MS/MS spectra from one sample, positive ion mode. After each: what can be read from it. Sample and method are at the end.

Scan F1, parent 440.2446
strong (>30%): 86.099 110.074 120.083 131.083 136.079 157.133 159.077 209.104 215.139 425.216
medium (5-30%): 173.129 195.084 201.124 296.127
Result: Fragments with one fitting formula: 159.077 C6H11N2O3+. Observed at 201 s.

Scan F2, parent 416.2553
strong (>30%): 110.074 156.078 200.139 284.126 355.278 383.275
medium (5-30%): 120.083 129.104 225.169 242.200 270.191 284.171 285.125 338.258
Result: Not annotated. Observed at 201 s.

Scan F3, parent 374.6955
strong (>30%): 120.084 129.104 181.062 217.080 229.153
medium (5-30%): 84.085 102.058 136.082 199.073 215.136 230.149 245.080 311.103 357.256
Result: No annotation. Observed at 203 s.

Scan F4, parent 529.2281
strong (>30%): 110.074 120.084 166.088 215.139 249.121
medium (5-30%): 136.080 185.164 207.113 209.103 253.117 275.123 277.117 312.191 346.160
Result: Ion C26H33N4O8+, likely [M+H]+ of C26H32N4O8; structure open. A better scan would help confirm this. Confidence 0.83. Observed at 203 s.
Possible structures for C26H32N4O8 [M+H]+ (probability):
  NC(Cc1ccccc1)C(=O)NC(CCC(=O)O)C(=O)NC(CO)C(=O)NC(Cc1ccccc1)C(=O)O (in silico): 15%
  other: 85%

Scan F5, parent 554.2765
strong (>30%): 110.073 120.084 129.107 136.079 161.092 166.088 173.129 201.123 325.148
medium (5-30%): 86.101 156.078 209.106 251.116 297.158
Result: Tentative composition C25H40N5O9+. A better scan would help confirm this. Confidence 0.69. Observed at 204 s.
Possible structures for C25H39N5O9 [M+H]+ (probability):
  CC(C)CC(NC(=O)C(NC(=O)C(Cc1ccc(O)cc1)NC(=O)C(N)CO)C(C)O)C(=O)NC(C)C(=O)O: 4%
  CC(C)C(NC(=O)C(NC(=O)C(N)CO)C(C)O)C(=O)NC(C(=O)NC(Cc1ccccc1)C(=O)O)C(C)O (in silico): 4%
  CC(C)CC(NC(=O)C(CO)NC(=O)C(N)Cc1ccccc1)C(=O)NC(CO)C(=O)NC(C(=O)O)C(C)O: 3%
  other: 89%

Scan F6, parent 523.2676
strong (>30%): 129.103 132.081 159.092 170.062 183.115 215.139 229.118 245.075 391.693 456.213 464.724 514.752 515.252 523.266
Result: Fragments with one fitting formula: 132.081 C9H10N+, 129.103 C6H13N2O+. Observed at 205 s.

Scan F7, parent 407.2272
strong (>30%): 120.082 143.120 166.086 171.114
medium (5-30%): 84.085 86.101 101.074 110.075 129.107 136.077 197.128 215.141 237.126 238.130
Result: Ion C20H31N4O5+, likely [M+H]+ of C20H30N4O5; structure open. Some main peaks are unassigned, so the spectrum may be mixed. Observed at 205 s.

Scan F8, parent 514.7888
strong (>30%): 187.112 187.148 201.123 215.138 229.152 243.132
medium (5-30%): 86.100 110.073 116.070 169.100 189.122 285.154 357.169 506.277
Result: Fragments with one fitting formula: 169.100 C13H13+, 116.070 C5H10NO2+. Observed at 206 s.

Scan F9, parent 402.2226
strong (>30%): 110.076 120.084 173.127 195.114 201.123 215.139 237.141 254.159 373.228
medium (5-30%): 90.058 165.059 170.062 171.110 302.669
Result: Tentative composition C18H32N3O7+. A better scan would help confirm this. Observed at 206 s.

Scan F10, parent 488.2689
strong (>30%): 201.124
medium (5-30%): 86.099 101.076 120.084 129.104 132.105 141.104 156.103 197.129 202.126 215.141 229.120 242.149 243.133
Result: Ion C21H38N5O8+, likely [M+H]+ of C21H37N5O8; structure open. A better scan would help confirm this. Confidence 0.82. Observed at 207 s.

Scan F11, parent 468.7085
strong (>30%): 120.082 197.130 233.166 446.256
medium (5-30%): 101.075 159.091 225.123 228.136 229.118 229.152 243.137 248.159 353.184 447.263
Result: Not annotated. Observed at 210 s.

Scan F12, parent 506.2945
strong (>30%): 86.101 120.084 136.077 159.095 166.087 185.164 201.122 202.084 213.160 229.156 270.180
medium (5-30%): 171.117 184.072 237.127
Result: Tentative composition C25H40N5O6+. A better scan would help confirm this. Confidence 0.79. Observed at 210 s.

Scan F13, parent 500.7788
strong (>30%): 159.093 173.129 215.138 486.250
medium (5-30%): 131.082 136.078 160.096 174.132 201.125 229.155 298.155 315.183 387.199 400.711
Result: Fragments with one fitting formula: 131.082 C5H11N2O2+. Observed at 211 s.

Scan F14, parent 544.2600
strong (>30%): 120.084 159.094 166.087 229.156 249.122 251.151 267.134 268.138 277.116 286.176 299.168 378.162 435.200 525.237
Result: Unknown. Observed at 211 s.

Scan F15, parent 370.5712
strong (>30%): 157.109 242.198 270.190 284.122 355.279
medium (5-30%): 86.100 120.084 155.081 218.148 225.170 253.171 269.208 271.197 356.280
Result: Unknown. Observed at 211 s.

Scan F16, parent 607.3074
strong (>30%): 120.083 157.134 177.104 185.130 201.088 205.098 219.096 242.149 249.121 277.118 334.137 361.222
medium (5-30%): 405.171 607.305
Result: Ion C28H43N6O9+, likely [M+H]+ of C28H42N6O9; structure open. Confidence 0.79. Observed at 213 s.
Possible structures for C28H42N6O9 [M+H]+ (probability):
  CC(C)CC(NC(=O)C(C)N)C(=O)NCC(=O)NC(Cc1ccccc1)C(=O)NC(CCC(=O)O)C(=O)NC(C)C(=O)O (in silico): 11%
  other: 89%

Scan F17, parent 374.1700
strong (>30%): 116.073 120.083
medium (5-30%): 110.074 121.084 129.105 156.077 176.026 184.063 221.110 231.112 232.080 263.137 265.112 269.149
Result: Tentative composition C19H24N3O5+. Some main peaks are unassigned, so the spectrum may be mixed. Observed at 214 s.

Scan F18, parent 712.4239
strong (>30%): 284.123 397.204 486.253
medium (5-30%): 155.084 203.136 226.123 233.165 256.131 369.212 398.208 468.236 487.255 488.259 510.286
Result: Ion C33H58N7O10+, likely [M+H]+ of C33H57N7O10; structure open. Confidence 0.89. Observed at 217 s.

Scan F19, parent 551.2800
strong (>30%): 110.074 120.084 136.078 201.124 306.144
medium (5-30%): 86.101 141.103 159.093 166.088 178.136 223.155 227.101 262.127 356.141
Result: Ion C25H39N6O8+, likely [M+H]+ of C25H38N6O8; structure open. A better scan would help confirm this. Confidence 0.90. Observed at 218 s.

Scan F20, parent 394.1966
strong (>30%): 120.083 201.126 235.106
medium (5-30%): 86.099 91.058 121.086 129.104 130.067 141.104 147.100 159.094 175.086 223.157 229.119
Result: Tentative composition C19H28N3O6+. Some main peaks are unassigned, so the spectrum may be mixed. Observed at 218 s.

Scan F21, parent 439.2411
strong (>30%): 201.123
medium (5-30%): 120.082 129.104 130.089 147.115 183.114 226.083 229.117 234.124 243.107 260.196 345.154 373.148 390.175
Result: Tentative composition C22H35N2O7+. A better scan would help confirm this. Confidence 0.73. Observed at 222 s.

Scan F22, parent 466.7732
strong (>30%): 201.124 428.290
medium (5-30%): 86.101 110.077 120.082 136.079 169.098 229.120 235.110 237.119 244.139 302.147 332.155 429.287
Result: Fragments with one fitting formula: 120.082 C8H10N+. Observed at 223 s.

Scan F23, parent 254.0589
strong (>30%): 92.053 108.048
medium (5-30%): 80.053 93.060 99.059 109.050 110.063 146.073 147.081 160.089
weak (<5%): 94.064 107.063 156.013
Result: Ion C10H12N3O3S+, likely [M+H]+ of C10H11N3O3S; structure open. Observed at 225 s.

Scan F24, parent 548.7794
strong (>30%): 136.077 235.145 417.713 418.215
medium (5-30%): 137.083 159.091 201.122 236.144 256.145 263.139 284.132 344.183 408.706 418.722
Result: Fragments with one fitting formula: 159.091 C10H11N2+, 136.077 C8H10NO+. Observed at 228 s.

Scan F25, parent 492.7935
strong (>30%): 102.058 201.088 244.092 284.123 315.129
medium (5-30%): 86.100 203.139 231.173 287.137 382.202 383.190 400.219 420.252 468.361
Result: Not annotated. Observed at 232 s.

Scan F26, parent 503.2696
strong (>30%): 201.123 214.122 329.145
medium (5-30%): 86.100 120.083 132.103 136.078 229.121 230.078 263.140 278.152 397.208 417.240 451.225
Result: Fragments with one fitting formula: 132.103 C6H14NO2+. Observed at 232 s.

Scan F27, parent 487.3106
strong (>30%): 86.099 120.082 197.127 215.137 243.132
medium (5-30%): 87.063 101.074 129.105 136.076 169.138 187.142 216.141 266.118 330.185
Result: Tentative composition C23H43N4O7+. A better scan would help confirm this. Observed at 237 s.

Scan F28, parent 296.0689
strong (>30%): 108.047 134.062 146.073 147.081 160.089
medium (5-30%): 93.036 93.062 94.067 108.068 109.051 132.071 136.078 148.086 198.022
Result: Likely Acetyl-sulfamethoxazole, CC(=O)Nc1ccc(S(=O)(=O)Nc2cc(C)on2)cc1 (C12H13N3O4S, [M+H]+). Observed at 237 s.

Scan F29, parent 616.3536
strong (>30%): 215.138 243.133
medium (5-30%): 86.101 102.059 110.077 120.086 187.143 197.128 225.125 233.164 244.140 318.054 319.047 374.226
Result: Tentative composition C28H50N5O10+. A better scan would help confirm this. Confidence 0.78. Observed at 238 s.

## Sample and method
Organism: Homo sapiens
MS platform: maXis
Study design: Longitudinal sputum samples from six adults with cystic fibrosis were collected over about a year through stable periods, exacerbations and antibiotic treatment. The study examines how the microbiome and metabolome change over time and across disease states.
Run details: material: sputum; method: Bruker maXis Impact II, C18 reversed-phase LC-MS/MS; extract: ethyl acetate and methanol; clinical group: cystic fibrosis
Title: Longitudinal CF Sputum Samples
